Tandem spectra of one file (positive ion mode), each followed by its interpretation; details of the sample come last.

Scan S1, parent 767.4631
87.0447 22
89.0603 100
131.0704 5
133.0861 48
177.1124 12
[M+H]+ of C34H70O18, probably HO-PEG17-OH, OCCOCCOCCOCCOCCOCCOCCOCCOCCOCCOCCOCCOCCOCCOCCOCCOCCO. Class: Organooxygen compounds. (p = 0.80). tR 180 s.
Chance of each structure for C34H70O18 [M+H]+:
HO-PEG17-OH, OCCOCCOCCOCCOCCOCCOCCOCCOCCOCCOCCOCCOCCOCCOCCOCCOCCO, p=80%
other, p=20%

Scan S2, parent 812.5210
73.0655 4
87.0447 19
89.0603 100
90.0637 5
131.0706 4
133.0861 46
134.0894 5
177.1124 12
Ion C36H78NO18+, likely [M+NH4]+ of C36H74O18; structure open. Class: Organooxygen compounds. (p = 0.89). tR 181 s.
Chance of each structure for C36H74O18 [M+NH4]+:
CCC(COCCOCCOCCOCCOCCO)(COCCOCCOCCOCCOCCO)COCCOCCOCCOCCOCCO, p=30%
CCC(COCCOCCOCCOCCO)(COCCOCCOCCOCCO)COCCOCCOCCOCCOCCOCCOCCO (in silico), p=5%
CCC(CO)(COCCOCCOCCOCCOCCOCCOCCO)COCCOCCOCCOCCOCCOCCOCCOCCO (in silico), p=4%
other, p=61%

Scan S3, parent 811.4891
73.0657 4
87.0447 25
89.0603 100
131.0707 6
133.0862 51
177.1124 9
Tentative composition C36H75O19+. (p = 0.73). tR 183 s.

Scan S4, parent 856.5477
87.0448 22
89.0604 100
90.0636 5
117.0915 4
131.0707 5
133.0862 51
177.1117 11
Tentative composition C38H82NO19+. Class: Organooxygen compounds. (p = 0.66). tR 183 s.
Chance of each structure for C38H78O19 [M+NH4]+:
CCC(CO)(COCCOCCOCCOCCOCCOCCOCCOCCO)COCCOCCOCCOCCOCCOCCOCCOCCO (in silico), p=8%
OCCOCCOCCOCCOCCOCCOCCOCCOCCCCOCCOCCOCCOCCOCCOCCOCCOCCOCCO, p=4%
other, p=88%

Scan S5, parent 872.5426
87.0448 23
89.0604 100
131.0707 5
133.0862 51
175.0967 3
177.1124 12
[M+NH4]+ of C38H78O20, probably OCCOCCOCCOCCOCCOCCOCCOCCOCCOCCOCCOCCOCCOCCOCCOCCOCCOCCOCCO. (p = 0.73). tR 185 s.
Chance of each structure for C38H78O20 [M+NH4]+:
OCCOCCOCCOCCOCCOCCOCCOCCOCCOCCOCCOCCOCCOCCOCCOCCOCCOCCOCCO, p=73%
other, p=27%

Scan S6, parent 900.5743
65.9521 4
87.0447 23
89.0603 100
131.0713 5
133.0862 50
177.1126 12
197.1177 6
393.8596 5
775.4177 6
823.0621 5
Tentative composition C40H86NO20+. (p = 0.51). tR 186 s.

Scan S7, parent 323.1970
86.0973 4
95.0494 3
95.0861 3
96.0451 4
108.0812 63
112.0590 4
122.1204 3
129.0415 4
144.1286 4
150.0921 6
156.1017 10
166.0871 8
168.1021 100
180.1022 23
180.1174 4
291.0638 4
Tentative composition C17H27N2O4+. (p = 0.64). tR 186 s.

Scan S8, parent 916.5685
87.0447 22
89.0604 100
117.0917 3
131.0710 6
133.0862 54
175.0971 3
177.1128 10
[M+NH4]+ of C40H82O21, probably OCCOCCOCCOCCOCCOCCOCCOCCOCCOCCOCCOCCOCCOCCOCCOCCOCCOCCOCCOCCO. (p = 0.77). tR 188 s.
Chance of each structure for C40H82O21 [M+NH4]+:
OCCOCCOCCOCCOCCOCCOCCOCCOCCOCCOCCOCCOCCOCCOCCOCCOCCOCCOCCOCCO, p=77%
other, p=23%

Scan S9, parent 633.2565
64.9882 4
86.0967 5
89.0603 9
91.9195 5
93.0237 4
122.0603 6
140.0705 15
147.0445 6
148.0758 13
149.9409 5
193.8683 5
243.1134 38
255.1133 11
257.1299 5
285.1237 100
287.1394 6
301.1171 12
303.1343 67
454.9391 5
Ion C33H37N4O9+, likely [M+H]+ of C33H36N4O9; structure open. (p = 0.75). tR 196 s.

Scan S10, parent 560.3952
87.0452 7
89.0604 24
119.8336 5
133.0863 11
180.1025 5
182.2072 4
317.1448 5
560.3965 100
Low-mass fragments fit 133.0863 C6H13O3+, 89.0604 C4H9O2+. Commonly read as 133.0863 (polyethylene glycol unit), 89.0604 (polyethylene glycol unit), though other structures fit. tR 202 s.

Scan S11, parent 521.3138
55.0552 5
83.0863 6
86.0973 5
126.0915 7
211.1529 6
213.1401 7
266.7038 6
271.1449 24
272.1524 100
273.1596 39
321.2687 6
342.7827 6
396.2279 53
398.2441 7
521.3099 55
Low-mass fragments fit 86.0973 C5H12N+, 83.0863 C6H11+. tR 205 s.

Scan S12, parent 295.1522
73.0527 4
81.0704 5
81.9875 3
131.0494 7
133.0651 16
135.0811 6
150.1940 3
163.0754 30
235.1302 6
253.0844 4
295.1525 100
Low-mass fragments fit 81.0704 C6H9+. tR 209 s.

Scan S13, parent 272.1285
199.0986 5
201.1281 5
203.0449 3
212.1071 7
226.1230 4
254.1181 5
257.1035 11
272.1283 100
Mass differences fit H2O to 254.1181, CH2O2 to 226.1230, C2H4O2 to 212.1071. The ion is C16H18NO3+. (p = 1.00). tR 220 s.

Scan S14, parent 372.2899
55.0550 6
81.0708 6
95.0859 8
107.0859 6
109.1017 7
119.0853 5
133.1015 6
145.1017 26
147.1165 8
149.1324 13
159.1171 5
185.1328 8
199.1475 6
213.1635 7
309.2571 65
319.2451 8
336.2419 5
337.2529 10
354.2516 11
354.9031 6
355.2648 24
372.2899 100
Mass differences fit NH3 to 355.2648, H2O + NH3 to 337.2529. The ion is C24H38NO2+. (p = 0.98). tR 221 s.

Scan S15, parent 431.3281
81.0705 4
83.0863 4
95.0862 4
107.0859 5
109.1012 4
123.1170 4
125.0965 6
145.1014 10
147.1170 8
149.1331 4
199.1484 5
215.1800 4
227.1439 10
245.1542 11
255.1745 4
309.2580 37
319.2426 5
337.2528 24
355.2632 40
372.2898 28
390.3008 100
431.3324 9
Tentative composition C26H43N2O3+. This ion alone may not settle the call. (p = 0.52). tR 222 s.

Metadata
Organism: Homo sapiens
MS platform: Q Exactive
Study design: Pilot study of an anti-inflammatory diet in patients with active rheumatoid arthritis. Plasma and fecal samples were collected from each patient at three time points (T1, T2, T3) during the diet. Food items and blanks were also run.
Time: visit T3
Clinical group: rheumatoid arthritis
Extract: methanol-water (1:1)
Method: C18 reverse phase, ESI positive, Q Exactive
Material: feces
Treatment: anti-inflammatory diet
Study: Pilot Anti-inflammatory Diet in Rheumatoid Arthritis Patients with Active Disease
